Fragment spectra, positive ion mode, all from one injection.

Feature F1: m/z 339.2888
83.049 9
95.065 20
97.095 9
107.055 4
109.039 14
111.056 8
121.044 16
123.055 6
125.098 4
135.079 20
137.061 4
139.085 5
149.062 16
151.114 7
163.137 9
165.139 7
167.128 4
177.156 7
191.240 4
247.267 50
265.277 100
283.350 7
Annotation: Ion formula C21H39O3+; adduct and structure open. A better scan would help confirm this. Some main peaks are unassigned, so the spectrum may be mixed. Retention time: 3677 s.

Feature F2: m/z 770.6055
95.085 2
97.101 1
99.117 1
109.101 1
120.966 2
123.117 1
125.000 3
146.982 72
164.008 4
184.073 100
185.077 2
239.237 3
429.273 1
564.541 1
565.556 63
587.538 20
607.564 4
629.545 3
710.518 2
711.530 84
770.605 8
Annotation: Tentative composition C42H86NNaO7P+. Likely class: Glycerophospholipids. (p = 0.81). Retention time: 3684 s.
Peak assignments: 770.605: precursor; 711.530: C39H77NaO7P+; 565.556: C37H73O3+; 146.982: C2H5NaO4P+

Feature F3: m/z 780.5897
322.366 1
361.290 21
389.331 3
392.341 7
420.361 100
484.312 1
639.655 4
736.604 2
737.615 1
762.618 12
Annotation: Tentative composition C45H83NO7P+. Likely class: Glycerophospholipids. (p = 0.71). Retention time: 3687 s.
Peak assignments: 361.290: C27H37+

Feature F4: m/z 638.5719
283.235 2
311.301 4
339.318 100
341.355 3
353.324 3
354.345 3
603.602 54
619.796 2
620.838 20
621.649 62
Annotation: Ion formula C39H76NO5+; adduct and structure open. A better scan would help confirm this. Some main peaks are unassigned, so the spectrum may be mixed. Retention time: 3688 s.

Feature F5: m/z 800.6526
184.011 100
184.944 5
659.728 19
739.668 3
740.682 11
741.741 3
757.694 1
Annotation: Tentative composition C46H91NO7P+. A better scan would help confirm this. Some main peaks are unassigned, so the spectrum may be mixed. Retention time: 3689 s.

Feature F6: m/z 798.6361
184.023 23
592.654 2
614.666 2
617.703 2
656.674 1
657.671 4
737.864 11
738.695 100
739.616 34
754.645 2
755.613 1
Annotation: Tentative composition C46H89NO7P+. A better scan would help confirm this. Some main peaks are unassigned, so the spectrum may be mixed. Retention time: 3690 s.

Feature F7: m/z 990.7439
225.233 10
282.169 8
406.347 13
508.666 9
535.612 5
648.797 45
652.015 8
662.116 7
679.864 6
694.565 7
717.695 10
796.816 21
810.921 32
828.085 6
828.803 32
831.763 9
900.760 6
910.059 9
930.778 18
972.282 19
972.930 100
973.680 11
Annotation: Tentative composition C54H104NO14+. This ion alone may not settle the call. Some main peaks are unassigned, so the spectrum may be mixed. Retention time: 3693 s.

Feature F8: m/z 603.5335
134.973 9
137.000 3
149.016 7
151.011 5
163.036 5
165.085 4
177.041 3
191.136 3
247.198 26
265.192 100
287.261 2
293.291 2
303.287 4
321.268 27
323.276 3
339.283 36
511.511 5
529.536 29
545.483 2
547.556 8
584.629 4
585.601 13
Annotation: Tentative composition C39H71O4+. Some main peaks are unassigned, so the spectrum may be mixed. Retention time: 3694 s.

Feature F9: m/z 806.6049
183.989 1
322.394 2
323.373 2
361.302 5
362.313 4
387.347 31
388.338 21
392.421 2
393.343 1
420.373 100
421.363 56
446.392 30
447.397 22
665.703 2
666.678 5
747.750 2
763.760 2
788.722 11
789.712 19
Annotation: Tentative composition C47H85NO7P+. A better scan would help confirm this. (p = 0.69). Retention time: 3695 s.
Peak assignments: 387.347: C23H47O4+

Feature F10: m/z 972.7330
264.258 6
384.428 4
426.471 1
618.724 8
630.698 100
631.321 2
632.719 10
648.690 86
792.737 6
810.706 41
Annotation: Ion formula C54H102NO13+; adduct and structure open. A better scan would help confirm this. Retention time: 3696 s.

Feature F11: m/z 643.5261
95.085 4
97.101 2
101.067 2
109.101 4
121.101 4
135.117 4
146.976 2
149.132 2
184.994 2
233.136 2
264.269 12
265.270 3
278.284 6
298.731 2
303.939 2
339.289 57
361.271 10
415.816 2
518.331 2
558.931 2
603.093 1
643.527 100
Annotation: Tentative composition C39H72NaO5+. Retention time: 3696 s.
Peak assignments: 643.527: precursor; 361.271: C21H38NaO3+; 339.289: C21H39O3+; 149.132: C11H17+; 135.117: C10H15+; 121.101: C9H13+; 109.101: C8H13+; 97.101: C7H13+; 95.085: C7H11+

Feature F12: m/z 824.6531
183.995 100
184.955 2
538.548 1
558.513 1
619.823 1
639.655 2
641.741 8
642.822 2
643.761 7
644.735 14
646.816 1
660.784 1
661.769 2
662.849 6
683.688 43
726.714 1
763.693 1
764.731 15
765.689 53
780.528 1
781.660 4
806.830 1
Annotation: Tentative composition C48H91NO7P+. A better scan would help confirm this. Retention time: 3698 s.

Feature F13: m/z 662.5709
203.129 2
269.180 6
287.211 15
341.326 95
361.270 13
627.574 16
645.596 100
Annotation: Tentative composition C41H76NO5+. A better scan would help confirm this. Some main peaks are unassigned, so the spectrum may be mixed. Retention time: 3701 s.

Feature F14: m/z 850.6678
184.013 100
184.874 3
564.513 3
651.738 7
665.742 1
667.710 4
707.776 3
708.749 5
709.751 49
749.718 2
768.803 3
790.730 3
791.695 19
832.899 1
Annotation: Tentative composition C50H93NO7P+. A better scan would help confirm this. (p = 0.75). Retention time: 3709 s.
Peak assignments: 667.710: C48H91+

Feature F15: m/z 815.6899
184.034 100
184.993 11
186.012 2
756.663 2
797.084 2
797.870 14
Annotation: Tentative composition C47H94N2O6P+. What was isolated is the M+2 isotope of that ion. Retention time: 3713 s.

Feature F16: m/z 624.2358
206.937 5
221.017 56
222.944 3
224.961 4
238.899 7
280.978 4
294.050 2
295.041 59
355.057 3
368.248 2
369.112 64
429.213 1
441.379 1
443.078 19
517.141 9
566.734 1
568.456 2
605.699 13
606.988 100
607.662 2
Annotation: Reads as siloxane background ion. A better scan would help confirm this. (p = 0.93). Retention time: 3715 s.

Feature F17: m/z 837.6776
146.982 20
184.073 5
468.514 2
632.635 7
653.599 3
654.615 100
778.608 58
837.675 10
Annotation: Likely the lipid SM 42:1;O2 (C47H95N2O6P, [M+Na]+). (p = 0.83). Retention time: 3719 s.
Peak assignments: 837.675: precursor; 778.608: C44H86NNaO6P+; 654.615: C42H81NNaO2+; 632.635: C42H82NO2+; 146.982: C2H5NaO4P+

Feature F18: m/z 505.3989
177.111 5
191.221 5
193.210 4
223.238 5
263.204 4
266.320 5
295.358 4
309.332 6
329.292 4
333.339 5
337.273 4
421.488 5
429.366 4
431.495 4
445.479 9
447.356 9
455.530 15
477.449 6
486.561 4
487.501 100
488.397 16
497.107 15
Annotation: Tentative composition C30H53N2O4+. A better scan would help confirm this. Retention time: 3722 s.

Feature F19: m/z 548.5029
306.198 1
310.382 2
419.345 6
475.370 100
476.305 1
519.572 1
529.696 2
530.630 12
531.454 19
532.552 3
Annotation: Tentative composition C35H66NO3+. A better scan would help confirm this. Some main peaks are unassigned, so the spectrum may be mixed. Retention time: 3737 s.

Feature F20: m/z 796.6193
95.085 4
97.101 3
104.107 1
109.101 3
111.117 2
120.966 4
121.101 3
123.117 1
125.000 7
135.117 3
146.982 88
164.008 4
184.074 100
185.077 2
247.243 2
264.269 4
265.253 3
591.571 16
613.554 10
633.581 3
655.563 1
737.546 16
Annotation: Tentative composition C44H88NNaO7P+. Likely class: Glycerophospholipids. (p = 0.80). Retention time: 3744 s.
Peak assignments: 737.546: C41H79NaO7P+; 591.571: C39H75O3+; 146.982: C2H5NaO4P+

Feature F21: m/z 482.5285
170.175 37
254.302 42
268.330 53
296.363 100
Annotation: Ion formula C32H68NO+; adduct and structure open. A better scan would help confirm this. Retention time: 3749 s.

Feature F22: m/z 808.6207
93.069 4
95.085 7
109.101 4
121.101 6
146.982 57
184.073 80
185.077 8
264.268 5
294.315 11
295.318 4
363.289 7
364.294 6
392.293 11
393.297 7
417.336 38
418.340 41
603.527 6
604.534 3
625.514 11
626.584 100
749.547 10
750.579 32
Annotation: Ion formula C47H87NO7P+; adduct and structure open. Retention time: 3751 s.

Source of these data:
Organism: Homo sapiens
Mass spectrometer: LTQ Orbitrap Velos
This injection: treatment: MERS-CoV delta4b mutant infection; method: lipidomics, positive mode; material: Calu-3 2B4 cells; time: 0 hours
Data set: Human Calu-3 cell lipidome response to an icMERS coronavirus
